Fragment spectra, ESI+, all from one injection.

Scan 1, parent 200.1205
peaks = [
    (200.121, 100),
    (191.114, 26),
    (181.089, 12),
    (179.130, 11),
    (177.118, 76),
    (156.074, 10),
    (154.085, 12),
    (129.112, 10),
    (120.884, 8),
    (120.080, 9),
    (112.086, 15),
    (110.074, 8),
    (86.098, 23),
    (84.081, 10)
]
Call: By mass alone: 112.086 C5H10N3+. No confident formula. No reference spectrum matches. Eluted at 105 s.

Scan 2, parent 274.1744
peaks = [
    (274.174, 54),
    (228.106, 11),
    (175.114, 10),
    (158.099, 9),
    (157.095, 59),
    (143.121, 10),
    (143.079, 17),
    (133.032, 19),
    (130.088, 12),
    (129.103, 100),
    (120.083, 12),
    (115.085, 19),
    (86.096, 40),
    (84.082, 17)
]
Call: Tentative composition C12H24N3O4+. A better scan would help confirm this. Eluted at 105 s.

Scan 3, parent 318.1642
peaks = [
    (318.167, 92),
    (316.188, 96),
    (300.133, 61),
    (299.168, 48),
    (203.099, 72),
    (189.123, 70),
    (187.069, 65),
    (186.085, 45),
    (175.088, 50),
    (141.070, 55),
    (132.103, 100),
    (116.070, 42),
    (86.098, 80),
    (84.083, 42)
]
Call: Precursor loses C5H7NO3 to 189.123. By mass alone: 141.070 C11H9+, 116.070 C5H10NO2+. No confident formula. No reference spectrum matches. Eluted at 106 s.

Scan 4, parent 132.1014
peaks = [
    (132.101, 39, "precursor"),
    (122.021, 8),
    (119.018, 7),
    (117.057, 34),
    (113.963, 15),
    (99.006, 6),
    (95.020, 8),
    (92.948, 7),
    (87.099, 7),
    (86.097, 100, "C5H12N+ (CH2O2 lost)")
]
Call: Tentatively Leucine, CC(C)CC(N)C(=O)O or a related isomer (C6H13NO2, [M+H]+). Likely class: Carboxylic acids and derivatives. A better scan would help confirm this. Eluted at 107 s.
Chance of each structure for C6H13NO2 [M+H]+: Leucine, CC(C)CC(N)C(=O)O: 56%; Isoleucine, CCC(C)C(N)C(=O)O: 6%; none of these: 38%

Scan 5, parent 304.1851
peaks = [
    (304.186, 17, "precursor"),
    (302.195, 49),
    (243.130, 16),
    (217.158, 17),
    (188.108, 12),
    (187.108, 100, "C8H15N2O3+"),
    (173.091, 23, "C7H13N2O3+"),
    (159.112, 74, "C7H15N2O2+"),
    (145.097, 14, "C6H13N2O2+"),
    (136.076, 16, "C8H10NO+"),
    (132.102, 33, "C6H14NO2+"),
    (129.099, 16),
    (102.091, 19, "C5H12NO+"),
    (86.097, 36)
]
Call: C13H26N3O5+; most likely C13H25N3O5 as [M+H]+. No structure assigned. A better scan would help confirm this. Eluted at 108 s.
Chance of each structure for C13H25N3O5 [M+H]+: Thr-Ala-Leu, CC(C)CC(NC(=O)C(C)NC(=O)C(N)C(C)O)C(=O)O: 11%; Thr-Ala-Ile, CCC(C)C(NC(=O)C(C)NC(=O)C(N)C(C)O)C(=O)O: 7%; Ala-Thr-Leu, CC(C)CC(NC(=O)C(NC(=O)C(C)N)C(C)O)C(=O)O: 3%; none of these: 79%

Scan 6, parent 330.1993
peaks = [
    (330.199, 94, "precursor"),
    (218.123, 9),
    (217.117, 100, "C9H17N2O4+"),
    (215.102, 10, "C9H15N2O4+"),
    (214.117, 48, "C9H16N3O3+"),
    (201.087, 14, "C8H13N2O4+"),
    (200.099, 11),
    (186.124, 30, "C8H16N3O2+"),
    (183.148, 11, "C10H19N2O+"),
    (169.097, 12, "C8H13N2O2+"),
    (132.102, 12, "C6H14NO2+"),
    (130.049, 9, "C5H8NO3+"),
    (114.057, 11),
    (86.097, 25)
]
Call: Tentative composition C15H28N3O5+. Eluted at 108 s.
Chance of each structure for C15H27N3O5 [M+H]+: Ile-Pro-Thr, CCC(C)C(N)C(=O)N1CCCC1C(=O)NC(C(=O)O)C(C)O: 38%; Leu-Pro-Thr, CC(C)CC(N)C(=O)N1CCCC1C(=O)NC(C(=O)O)C(C)O: 10%; none of these: 52%

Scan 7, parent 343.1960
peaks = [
    (343.197, 78, "precursor"),
    (341.175, 10),
    (326.171, 20, "C15H24N3O5+ (NH3 lost)"),
    (325.185, 11, "C15H25N4O4+ (H2O lost)"),
    (309.145, 27),
    (239.135, 19, "C7H19N4O5+"),
    (231.165, 9),
    (229.153, 100, "C11H21N2O3+"),
    (229.120, 14, "C13H15N3O+•"),
    (228.135, 9),
    (212.103, 13, "C9H14N3O3+"),
    (136.076, 15, "C8H10NO+"),
    (116.071, 17, "C5H10NO2+"),
    (86.098, 26)
]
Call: Tentative composition C15H27N4O5+. A better scan would help confirm this. Eluted at 110 s.
Chance of each structure for C15H26N4O5 [M+H]+: Asn-Pro-Ile, CCC(C)C(NC(=O)C1CCCN1C(=O)C(N)CC(N)=O)C(=O)O: 14%; Asn-Pro-Leu, CC(C)CC(NC(=O)C1CCCN1C(=O)C(N)CC(N)=O)C(=O)O: 4%; none of these: 82%

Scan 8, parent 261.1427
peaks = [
    (261.142, 100, "precursor"),
    (244.114, 12),
    (243.125, 5),
    (198.108, 18),
    (168.062, 4),
    (167.116, 5),
    (132.101, 60, "C6H14NO2+"),
    (130.048, 18, "C5H8NO3+"),
    (116.071, 6, "C5H10NO2+"),
    (110.069, 4),
    (104.054, 4),
    (87.099, 7),
    (86.098, 46),
    (84.044, 17, "C4H6NO+")
]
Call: Tentatively gamma-Glutamylleucine, CC(C)CC(NC(=O)CCC(N)C(=O)O)C(=O)O or a related isomer (C11H20N2O5, [M+H]+). Likely class: Carboxylic acids and derivatives. A better scan would help confirm this. Eluted at 111 s.
Chance of each structure for C11H20N2O5 [M+H]+: gamma-Glutamylleucine, CC(C)CC(NC(=O)CCC(N)C(=O)O)C(=O)O: 35%; gamma-Glu-Ile, CCC(C)C(NC(=O)CCC(N)C(=O)O)C(=O)O: 22%; 2-[[(4S)-4-amino-4-carboxybutanoyl]amino]hexanoic acid, CCCCC(NC(=O)CCC(N)C(=O)O)C(=O)O: 10%; none of these: 33%

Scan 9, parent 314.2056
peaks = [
    (314.206, 100, "precursor"),
    (269.205, 4),
    (268.199, 10, "C14H26N3O2+ (CH2O2 lost)"),
    (229.153, 8, "C11H21N2O3+ (C4H7NO lost)"),
    (216.140, 3),
    (215.137, 21, "C10H19N2O3+ (C5H9NO lost)"),
    (197.126, 5),
    (185.092, 3, "C8H13N2O3+"),
    (169.132, 3, "C9H17N2O+"),
    (157.097, 6, "C7H13N2O2+"),
    (156.076, 5, "C6H10N3O2+"),
    (129.104, 3),
    (110.072, 9, "C5H8N3+"),
    (86.098, 4)
]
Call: C15H28N3O4+; most likely C15H27N3O4 as [M+H]+. No structure assigned. Eluted at 111 s.
Chance of each structure for C15H27N3O4 [M+H]+: Val-Pro-Val, CC(C)C(N)C(=O)N1CCCC1C(=O)NC(C(=O)O)C(C)C: 19%; Pro-Val-Val, CC(C)C(NC(=O)C(NC(=O)C1CCCN1)C(C)C)C(=O)O: 8%; CC(C)(C)OC(=O)NCCCCCNC(=O)C1CCC(=O)N1: 7%; none of these: 66%

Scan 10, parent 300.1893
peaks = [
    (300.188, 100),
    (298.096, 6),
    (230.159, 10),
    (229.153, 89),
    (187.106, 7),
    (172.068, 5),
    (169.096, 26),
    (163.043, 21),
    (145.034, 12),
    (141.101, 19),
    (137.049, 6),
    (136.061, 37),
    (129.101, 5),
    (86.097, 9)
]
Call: By mass alone: 86.097 C5H12N+. Ranked ion formulas (unconfirmed): C14H26N3O4+ 0.15. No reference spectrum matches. Eluted at 113 s.

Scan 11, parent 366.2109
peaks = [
    (366.211, 100, "precursor"),
    (364.198, 13),
    (348.203, 8, "C17H26N5O3+ (H2O lost)"),
    (330.195, 12),
    (235.115, 19),
    (229.153, 74, "C11H21N2O3+"),
    (223.105, 11),
    (203.085, 8),
    (136.074, 10, "C6H8N4+•"),
    (130.053, 7),
    (111.073, 9),
    (110.071, 63, "C5H8N3+"),
    (86.097, 13, "C5H12N+"),
    (84.045, 9, "C4H6NO+")
]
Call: Tentative composition C17H28N5O4+. Eluted at 114 s.
Chance of each structure for C17H27N5O4 [M+H]+: CCC(C)C(NC(=O)C1CCCN1C(=O)C(N)Cc1cnc[nH]1)C(=O)O: 20%; CC(C)CC(NC(=O)C1CCCN1C(=O)C(N)Cc1cnc[nH]1)C(=O)O: 10%; CC(C)CC(NC(=O)C(N)Cc1cnc[nH]1)C(=O)N1CCCC1C(=O)O: 4%; CCC(C)C(N)C(=O)NC(Cc1cnc[nH]1)C(=O)N1CCCC1C(=O)O: 4%; COC(=O)C(NC(=O)C1CCCN1C(=O)C(N)Cc1cnc[nH]1)C(C)C (in silico): 4%; none of these: 58%

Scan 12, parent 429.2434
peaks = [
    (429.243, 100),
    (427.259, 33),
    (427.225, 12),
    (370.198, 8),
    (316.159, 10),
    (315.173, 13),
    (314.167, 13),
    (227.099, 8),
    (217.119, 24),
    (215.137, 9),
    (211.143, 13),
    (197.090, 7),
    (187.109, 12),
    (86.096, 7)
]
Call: By mass alone: 86.096 C5H12N+. No confident formula. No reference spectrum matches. Eluted at 114 s.

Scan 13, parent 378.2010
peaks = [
    (378.203, 100, "precursor"),
    (376.183, 6),
    (361.177, 6),
    (358.145, 8),
    (280.136, 5),
    (279.133, 41, "C14H19N2O4+ (C5H9NO lost)"),
    (264.139, 12),
    (263.137, 60, "C14H19N2O3+"),
    (246.110, 13, "C14H16NO3+"),
    (217.132, 7, "C13H17N2O+"),
    (147.043, 6, "C9H7O2+"),
    (137.080, 6),
    (136.075, 90, "C8H10NO+"),
    (116.070, 25, "C5H10NO2+")
]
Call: Tentatively Val-Tyr-Pro, CC(C)C(N)C(=O)NC(Cc1ccc(O)cc1)C(=O)N1CCCC1C(=O)O or a related isomer (C19H27N3O5, [M+H]+). Likely class: Carboxylic acids and derivatives. Eluted at 115 s.
Chance of each structure for C19H27N3O5 [M+H]+: Val-Tyr-Pro, CC(C)C(N)C(=O)NC(Cc1ccc(O)cc1)C(=O)N1CCCC1C(=O)O: 13%; Tyr-Val-Pro, CC(C)C(NC(=O)C(N)Cc1ccc(O)cc1)C(=O)N1CCCC1C(=O)O: 4%; none of these: 83%

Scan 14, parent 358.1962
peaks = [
    (358.198, 73, "precursor"),
    (341.186, 26),
    (340.190, 80),
    (339.197, 27),
    (229.154, 90, "C11H21N2O3+"),
    (209.090, 77, "C10H13N2O3+"),
    (187.110, 80),
    (181.095, 84),
    (137.070, 25, "C7H9N2O+"),
    (132.102, 66, "C6H14NO2+"),
    (129.099, 25),
    (116.070, 34, "C5H10NO2+"),
    (102.055, 26, "C4H8NO2+"),
    (86.097, 100, "C5H12N+")
]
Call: Tentative composition C16H28N3O6+. Eluted at 115 s.

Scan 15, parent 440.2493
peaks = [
    (440.251, 100, "precursor"),
    (438.218, 16),
    (328.190, 15),
    (327.170, 10, "C19H23N2O3+"),
    (325.185, 13, "C15H25N4O4+"),
    (230.110, 11),
    (227.100, 34),
    (213.123, 17, "C10H17N2O3+"),
    (212.102, 29, "C9H14N3O3+"),
    (211.143, 13, "C11H19N2O2+"),
    (196.058, 13),
    (181.132, 14, "C10H17N2O+"),
    (116.072, 13),
    (87.056, 14)
]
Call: C20H34N5O6+; most likely C20H33N5O6 as [M+H]+. No structure assigned. Eluted at 116 s.

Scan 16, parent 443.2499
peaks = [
    (443.251, 100, "precursor"),
    (441.242, 11),
    (440.251, 6),
    (328.186, 13, "C15H26N3O5+"),
    (327.203, 8),
    (244.130, 9),
    (229.152, 7),
    (227.101, 20, "C10H15N2O4+"),
    (199.144, 15, "C10H19N2O2+"),
    (187.106, 7),
    (181.132, 13, "C10H17N2O+"),
    (116.070, 13, "C5H10NO2+"),
    (100.079, 6),
    (86.098, 9)
]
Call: C20H35N4O7+; most likely C20H34N4O7 as [M+H]+. No structure assigned. Eluted at 117 s.

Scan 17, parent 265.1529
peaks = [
    (265.154, 72, "precursor"),
    (249.110, 3),
    (219.147, 5, "C13H19N2O+ (CH2O2 lost)"),
    (166.048, 12),
    (129.099, 4),
    (121.085, 9),
    (120.081, 100, "C8H10N+"),
    (118.084, 4),
    (116.070, 4),
    (110.073, 4),
    (105.054, 4),
    (86.097, 17)
]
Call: C14H21N2O3+; most likely C14H20N2O3 as [M+H]+. No structure assigned. A better scan would help confirm this. Eluted at 119 s.

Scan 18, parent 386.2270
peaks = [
    (386.227, 100, "precursor"),
    (384.210, 17),
    (342.241, 4),
    (340.219, 10),
    (338.206, 7, "C17H28N3O4+ (CH4O2 lost)"),
    (219.138, 4, "C14H19O2+"),
    (217.117, 21, "C9H17N2O4+"),
    (170.081, 4, "C8H12NO3+"),
    (156.076, 12, "C6H10N3O2+"),
    (152.073, 5),
    (136.075, 8, "C8H10NO+"),
    (116.070, 5, "C5H10NO2+"),
    (110.071, 10, "C5H8N3+"),
    (101.071, 4, "C4H9N2O+")
]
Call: Tentative composition C18H32N3O6+. A better scan would help confirm this. Eluted at 120 s.

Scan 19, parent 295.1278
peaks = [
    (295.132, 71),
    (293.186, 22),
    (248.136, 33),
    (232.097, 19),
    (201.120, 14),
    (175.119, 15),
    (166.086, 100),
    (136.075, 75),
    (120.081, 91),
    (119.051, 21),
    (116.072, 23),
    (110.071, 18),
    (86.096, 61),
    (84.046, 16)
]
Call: Precursor loses C5H7NO3 to 166.086. By mass alone: 86.096 C5H12N+. No confident formula. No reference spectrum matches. Eluted at 120 s.

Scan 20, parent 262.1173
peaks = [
    (262.119, 61, "precursor"),
    (216.107, 21),
    (205.096, 27, "C11H13N2O2+ (C2H3NO lost)"),
    (188.071, 60, "C11H10NO2+ (C2H6N2O lost)"),
    (146.058, 30),
    (136.073, 30),
    (133.032, 15),
    (132.079, 20, "C9H10N+"),
    (129.103, 21),
    (123.117, 17),
    (120.081, 100, "C8H10N+"),
    (117.070, 14, "C9H9+"),
    (104.052, 21),
    (86.097, 24)
]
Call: Tentative composition C13H16N3O3+. Likely class: Carboxylic acids and derivatives. Eluted at 120 s.
Chance of each structure for C13H15N3O3 [M+H]+: Glycyl-tryptophan, NCC(=O)NC(Cc1c[nH]c2ccccc12)C(=O)O: 48%; none of these: 52%

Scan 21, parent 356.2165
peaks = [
    (356.217, 100, "precursor"),
    (354.201, 4),
    (340.185, 3, "C16H26N3O5+ (CH4 lost)"),
    (310.211, 17, "C16H28N3O3+ (CH2O2 lost)"),
    (215.140, 3),
    (197.124, 4),
    (181.096, 4, "C9H13N2O2+"),
    (156.076, 11, "C6H10N3O2+"),
    (136.075, 3, "C8H10NO+"),
    (132.101, 4, "C6H14NO2+"),
    (129.102, 4, "C6H13N2O+"),
    (116.071, 8),
    (110.072, 8),
    (86.096, 4, "C5H12N+")
]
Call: Tentative composition C17H30N3O5+. Eluted at 121 s.
Chance of each structure for C17H29N3O5 [M+H]+: NCCCCC(NC1CCC2CCCC2N(CC(=O)O)C1=O)C(=O)O: 10%; none of these: 90%

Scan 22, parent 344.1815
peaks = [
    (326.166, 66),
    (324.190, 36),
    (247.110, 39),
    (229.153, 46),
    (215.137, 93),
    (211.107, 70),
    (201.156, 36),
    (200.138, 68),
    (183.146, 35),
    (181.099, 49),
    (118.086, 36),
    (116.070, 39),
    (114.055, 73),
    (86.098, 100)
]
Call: Tentative composition C15H26N3O6+. A better scan would help confirm this. Eluted at 121 s.

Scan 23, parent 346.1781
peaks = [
    (346.177, 81, "precursor"),
    (344.169, 19),
    (326.168, 15),
    (228.133, 27, "C10H18N3O3+"),
    (216.140, 19),
    (215.137, 100, "C10H19N2O3+"),
    (214.116, 36, "C9H16N3O3+"),
    (203.081, 15),
    (200.140, 33),
    (186.122, 24, "C8H16N3O2+"),
    (141.103, 14, "C7H13N2O+"),
    (127.085, 13),
    (116.070, 24, "C5H10NO2+"),
    (86.097, 26, "C5H12N+")
]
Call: Tentative composition C15H28N3O4S+. A better scan would help confirm this. Eluted at 122 s.

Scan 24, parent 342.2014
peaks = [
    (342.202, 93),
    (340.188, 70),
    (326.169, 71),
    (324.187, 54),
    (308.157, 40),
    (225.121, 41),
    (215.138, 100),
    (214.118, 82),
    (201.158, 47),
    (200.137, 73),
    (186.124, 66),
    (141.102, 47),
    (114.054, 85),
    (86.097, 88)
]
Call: Tentative composition C16H28N3O5+. This ion alone may not settle the call. Eluted at 122 s.

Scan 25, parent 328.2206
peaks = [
    (328.220, 100, "precursor"),
    (326.203, 54),
    (229.152, 15),
    (215.133, 13),
    (213.158, 46, "C11H21N2O2+"),
    (211.145, 17),
    (197.132, 12, "C15H17+"),
    (196.129, 18, "C6H18N3O4+"),
    (185.163, 26, "C10H21N2O+"),
    (183.145, 13),
    (129.103, 11),
    (116.071, 60, "C5H10NO2+"),
    (114.089, 14),
    (86.096, 22, "C5H12N+")
]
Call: Tentatively Ile-Val-Pro, CCC(C)C(N)C(=O)NC(C(=O)N1CCCC1C(=O)O)C(C)C or a related isomer (C16H29N3O4, [M+H]+). Eluted at 123 s.
Chance of each structure for C16H29N3O4 [M+H]+: Leu-Val-Pro, CC(C)CC(N)C(=O)NC(C(=O)N1CCCC1C(=O)O)C(C)C: 6%; Ile-Val-Pro, CCC(C)C(N)C(=O)NC(C(=O)N1CCCC1C(=O)O)C(C)C: 6%; none of these: 88%

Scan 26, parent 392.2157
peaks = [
    (392.216, 100, "precursor"),
    (390.683, 10),
    (279.127, 9),
    (277.151, 45),
    (260.131, 18, "C18H16N2+•"),
    (249.157, 11),
    (244.131, 10, "C15H18NO2+"),
    (232.128, 14, "C9H18N3O4+"),
    (227.100, 12, "C10H15N2O4+"),
    (136.075, 51, "C8H10NO+"),
    (129.066, 10, "C5H9N2O2+"),
    (120.081, 23, "C8H10N+"),
    (116.070, 31, "C5H10NO2+"),
    (86.098, 20)
]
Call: Tentative composition C20H30N3O5+. Eluted at 124 s.
Chance of each structure for C20H29N3O5 [M+H]+: Leu-Tyr-Pro, CC(C)CC(N)C(=O)NC(Cc1ccc(O)cc1)C(=O)N1CCCC1C(=O)O: 15%; Ile-Tyr-Pro, CCC(C)C(N)C(=O)NC(Cc1ccc(O)cc1)C(=O)N1CCCC1C(=O)O: 9%; Tyr-Ile-Pro, CCC(C)C(NC(=O)C(N)Cc1ccc(O)cc1)C(=O)N1CCCC1C(=O)O: 7%; Tyr-Leu-Pro, CC(C)CC(NC(=O)C(N)Cc1ccc(O)cc1)C(=O)N1CCCC1C(=O)O: 7%; none of these: 62%

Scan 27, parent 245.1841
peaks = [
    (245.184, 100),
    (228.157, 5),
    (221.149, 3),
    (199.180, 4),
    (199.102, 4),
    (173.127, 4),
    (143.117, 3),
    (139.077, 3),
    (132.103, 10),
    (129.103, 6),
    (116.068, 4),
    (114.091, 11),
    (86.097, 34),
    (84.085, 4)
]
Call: C12H25N2O3+; most likely C12H24N2O3 as [M+H]+. No structure assigned. Eluted at 125 s.

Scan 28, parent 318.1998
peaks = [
    (318.199, 21, "precursor"),
    (316.211, 47),
    (201.124, 22),
    (199.146, 7),
    (187.107, 83, "C8H15N2O3+"),
    (173.129, 28, "C8H17N2O2+"),
    (160.114, 11),
    (159.111, 100, "C7H15N2O2+"),
    (143.116, 7),
    (132.098, 8),
    (120.082, 7),
    (116.070, 10, "C5H10NO2+"),
    (110.071, 16, "C5H8N3+"),
    (86.096, 15, "C5H12N+")
]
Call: Tentative composition C14H28N3O5+. Likely class: Carboxylic acids and derivatives. Eluted at 125 s.

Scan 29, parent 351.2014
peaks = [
    (351.202, 100, "precursor"),
    (349.180, 22),
    (349.132, 6),
    (230.154, 7),
    (229.152, 40, "C11H21N2O3+"),
    (215.141, 7),
    (201.130, 10),
    (173.128, 6, "C8H17N2O2+"),
    (136.075, 6, "C8H10NO+"),
    (129.102, 7, "C6H13N2O+"),
    (123.054, 37, "C6H7N2O+"),
    (116.071, 14, "C5H10NO2+"),
    (86.098, 14),
    (84.081, 6, "C5H10N+")
]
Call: Tentative composition C17H27N4O4+. A better scan would help confirm this. Eluted at 126 s.

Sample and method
Organism: Mus musculus
Mass spectrometer: maXis
Preparation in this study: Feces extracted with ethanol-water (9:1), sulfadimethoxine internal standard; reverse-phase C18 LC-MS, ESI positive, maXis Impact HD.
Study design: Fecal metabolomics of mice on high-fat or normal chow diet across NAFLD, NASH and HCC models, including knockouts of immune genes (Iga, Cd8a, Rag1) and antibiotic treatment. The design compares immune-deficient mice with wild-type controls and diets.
Run details: material: feces; antibiotics: none; method: reverse phase C18, ESI positive, maXis Impact HD; strain: FVB; extract: ethanol-water (9:1); genotype: Iga knockout; treatment: high-fat diet; health: FVB, NASH driven HCC, no IgA; time: 5 months
Project: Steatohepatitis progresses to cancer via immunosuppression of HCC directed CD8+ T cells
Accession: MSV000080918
